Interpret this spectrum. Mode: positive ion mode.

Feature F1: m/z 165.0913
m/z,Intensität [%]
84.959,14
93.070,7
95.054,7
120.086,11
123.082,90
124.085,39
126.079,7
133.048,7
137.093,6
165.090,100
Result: Ion formula probably C10H13O2+. It comes off at 166 s.
Peak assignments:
- 165.090: C10H13O2+ (precursor)
- 123.082: C8H11O+
- 93.070: C7H9+
Candidates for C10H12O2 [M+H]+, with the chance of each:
- 4,5-di(ethylidene)-2-methylcyclopentane-1,3-dione, CC=C1C(=O)C(C)C(=O)C1=CC, p=0.04
- (5-ethenylcyclohexa-1,3-dien-1-yl) acetate, C=CC1C=CC=C(OC(C)=O)C1, p=0.04
- 3'-methylidenespiro[1,3-dioxole-2,6'-bicyclo[3.2.0]heptane], C=C1CC2CC3(OC=CO3)C2C1, p=0.03
- something else, p=0.89

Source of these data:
Sample origin: Homo sapiens
MS platform: impact
Run details: method: C18 reverse phase, ESI positive, Maxis Impact HD; extract: ethanol-water (9:1); clinical group: healthy; time: day 24; material: feces
Title: Malawi Legume Study
